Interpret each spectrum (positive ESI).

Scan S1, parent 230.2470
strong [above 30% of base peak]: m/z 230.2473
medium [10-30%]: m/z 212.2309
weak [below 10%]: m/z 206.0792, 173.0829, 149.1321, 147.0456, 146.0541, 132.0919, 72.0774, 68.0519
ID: Ion formula probably C14H32NO+. tR 2.0 min.

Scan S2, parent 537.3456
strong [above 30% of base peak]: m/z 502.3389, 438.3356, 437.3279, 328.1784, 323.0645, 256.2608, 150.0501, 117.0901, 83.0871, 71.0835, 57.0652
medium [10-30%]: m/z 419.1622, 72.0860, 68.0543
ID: Not annotated. tR 1.9 min.

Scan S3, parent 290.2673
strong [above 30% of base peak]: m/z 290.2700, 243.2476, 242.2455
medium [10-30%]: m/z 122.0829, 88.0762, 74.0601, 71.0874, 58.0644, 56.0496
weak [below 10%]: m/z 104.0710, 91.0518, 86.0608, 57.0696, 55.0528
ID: C16H36NO3+; most likely C16H35NO3 as [M+H]+. No structure assigned. Likely class: Organonitrogen compounds. (p = 0.88). tR 2.0 min.
Candidates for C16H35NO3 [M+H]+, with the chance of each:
  N,N-bis(2-hydroxyethyl)dodecan-1-amine oxide, CCCCCCCCCCCC[N+]([O-])(CCO)CCO: 49%
  none of these: 51%
Peak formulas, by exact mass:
  m/z 290.2700 precursor
  m/z 242.2455 C15H32NO+ loss of CH4O2
  m/z 104.0710 C4H10NO2+
  m/z 88.0762 C4H10NO+
  m/z 86.0608 C4H8NO+
  m/z 74.0601 C3H8NO+
  m/z 58.0644 C3H8N+
  m/z 57.0696 C4H9+
  m/z 56.0496 C3H6N+
  m/z 55.0528 C4H7+

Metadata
Sample origin: Antarctic bacteria
Instrument: Agilent QTOF
Run details: medium: YEME; treatment: sodium nitroprusside (SNP)
Dataset: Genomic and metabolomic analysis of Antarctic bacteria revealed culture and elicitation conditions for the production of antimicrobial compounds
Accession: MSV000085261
